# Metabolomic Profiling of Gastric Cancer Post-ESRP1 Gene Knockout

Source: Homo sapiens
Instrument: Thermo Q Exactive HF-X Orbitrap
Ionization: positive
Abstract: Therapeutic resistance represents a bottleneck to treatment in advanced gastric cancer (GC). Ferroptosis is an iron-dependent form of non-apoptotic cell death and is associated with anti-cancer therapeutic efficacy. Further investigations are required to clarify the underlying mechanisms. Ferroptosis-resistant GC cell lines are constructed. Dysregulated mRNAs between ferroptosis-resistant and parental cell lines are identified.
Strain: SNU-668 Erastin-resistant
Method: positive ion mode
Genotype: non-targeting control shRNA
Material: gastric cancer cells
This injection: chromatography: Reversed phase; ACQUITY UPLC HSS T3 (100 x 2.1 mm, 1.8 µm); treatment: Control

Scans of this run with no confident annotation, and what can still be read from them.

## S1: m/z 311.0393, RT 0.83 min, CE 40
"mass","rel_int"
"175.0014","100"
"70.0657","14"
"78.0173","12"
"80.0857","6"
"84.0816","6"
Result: Tentative composition C10H8KN8O2+. This ion alone may not settle the call. Estimated probability 0.73.
Peak formulas, by exact mass: 175.0014 = C5H4KN4O+

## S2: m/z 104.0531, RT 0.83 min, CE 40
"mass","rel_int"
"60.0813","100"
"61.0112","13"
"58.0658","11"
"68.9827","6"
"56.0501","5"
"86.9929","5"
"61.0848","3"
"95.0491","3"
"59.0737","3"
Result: Tentative composition C4H10NS+. May be an in-source fragment. Estimated probability 0.87. The spectrum may be mixed.
Peak formulas, by exact mass: 61.0112 = C2H5S+ loss of C2H5N | 60.0813 = C3H10N+ loss of CS | 58.0658 = C3H8N+ loss of CH2S | 56.0501 = C3H6N+ loss of CH4S

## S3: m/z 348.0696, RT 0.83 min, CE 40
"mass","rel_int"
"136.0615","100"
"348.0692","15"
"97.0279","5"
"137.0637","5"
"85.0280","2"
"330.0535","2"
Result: [M+H]+ of C10H14N5O7P, probably adenosine 5'-monophosphate, Nc1ncnc2c1ncn2C1OC(COP(=O)(O)O)C(O)C1O. Likely class: Purine nucleotides. Estimated probability 0.79.
Possible structures for C10H14N5O7P [M+H]+ (probability): adenosine 5'-monophosphate, Nc1ncnc2c1ncn2C1OC(COP(=O)(O)O)C(O)C1O 79% | 2'-Adenylic acid, Nc1ncnc2c1ncn2C1OC(CO)C(O)C1OP(=O)(O)O 5% | 3'-AMP, Nc1ncnc2c1ncn2C1OC(CO)C(OP(=O)(O)O)C1O 4% | 7-(5-O-phosphono-ribofuranosyl)-7H-purin-2-amine, N=c1nc2ncn(C3OC(COP(=O)(O)O)C(O)C3O)c2c[nH]1 3% | none of these 9%
Peak formulas, by exact mass: 348.0692 = C10H15N5O7P+ precursor | 97.0279 = C5H5O2+

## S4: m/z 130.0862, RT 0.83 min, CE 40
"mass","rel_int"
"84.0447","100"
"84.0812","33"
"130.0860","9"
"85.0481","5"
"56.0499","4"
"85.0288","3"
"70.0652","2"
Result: Tentatively Pipecolic acid, O=C(O)C1CCCCN1 (C6H11NO2, [M+H]+). Likely class: Carboxylic acids and derivatives. Estimated probability 0.69. The spectrum may be mixed.
Possible structures for C6H11NO2 [M+H]+ (probability): Pipecolic acid, O=C(O)C1CCCCN1 69% | none of these 31%
Peak formulas, by exact mass: 130.0860 = C6H12NO2+ precursor | 84.0812 = C5H10N+ loss of CH2O2 | 84.0447 = C4H6NO+ loss of C2H6O | 56.0499 = C3H6N+ loss of C3H6O2

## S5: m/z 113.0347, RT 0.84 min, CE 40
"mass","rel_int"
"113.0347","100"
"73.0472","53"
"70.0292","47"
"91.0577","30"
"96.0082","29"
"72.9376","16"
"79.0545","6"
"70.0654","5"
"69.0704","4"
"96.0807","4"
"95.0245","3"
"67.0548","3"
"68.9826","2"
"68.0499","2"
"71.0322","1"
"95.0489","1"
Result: The ion is C4H5N2O2+.

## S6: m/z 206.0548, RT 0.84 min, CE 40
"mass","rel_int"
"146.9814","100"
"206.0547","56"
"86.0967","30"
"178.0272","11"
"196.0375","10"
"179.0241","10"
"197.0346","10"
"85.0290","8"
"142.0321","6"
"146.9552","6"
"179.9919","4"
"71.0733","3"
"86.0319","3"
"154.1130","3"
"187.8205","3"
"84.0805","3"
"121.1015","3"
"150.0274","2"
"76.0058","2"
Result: [M+Na]+ of C5H14NO4P, probably Phosphocholine, C[N+](C)(C)CCOP(=O)([O-])O. Estimated probability 0.83.
Possible structures for C5H14NO4P [M+Na]+ (probability): Phosphocholine, C[N+](C)(C)CCOP(=O)([O-])O 83% | none of these 17%
Peak formulas, by exact mass: 206.0547 = C5H14NNaO4P+ precursor | 146.9814 = C2H5NaO4P+ loss of C3H9N | 86.0967 = C5H12N+

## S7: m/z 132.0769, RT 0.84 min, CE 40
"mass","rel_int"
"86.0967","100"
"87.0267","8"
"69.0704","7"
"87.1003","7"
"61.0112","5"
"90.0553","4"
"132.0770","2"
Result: The ion is C4H10N3O2+. Much of the strong signal is not assigned to this ion. The spectrum may be mixed.

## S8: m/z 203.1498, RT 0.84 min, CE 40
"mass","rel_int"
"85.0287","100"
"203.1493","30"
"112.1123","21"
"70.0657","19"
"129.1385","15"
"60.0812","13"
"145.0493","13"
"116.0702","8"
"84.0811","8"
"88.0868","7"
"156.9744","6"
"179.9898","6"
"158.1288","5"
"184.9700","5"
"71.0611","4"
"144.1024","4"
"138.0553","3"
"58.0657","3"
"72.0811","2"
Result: C8H19N4O2+; most likely C8H18N4O2 as [M+H]+. No structure assigned. Estimated probability 0.77. The spectrum may be mixed.
Possible structures for C8H18N4O2 [M+H]+ (probability): Symmetric dimethylarginine, CN=C(NC)NCCCC(N)C(=O)O 20% | none of these 80%
Peak formulas, by exact mass: 203.1493 = C8H19N4O2+ precursor | 158.1288 = C7H16N3O+ loss of CH3NO | 129.1385 = C7H17N2+ loss of CH2N2O2 | 116.0702 = C5H10NO2+ loss of C3H9N3 | 112.1123 = C7H14N+ loss of CH5N3O2 | 88.0868 = C3H10N3+ | 85.0287 = C4H5O2+ | 84.0811 = C5H10N+ | 70.0657 = C4H8N+ | 60.0812 = C3H10N+
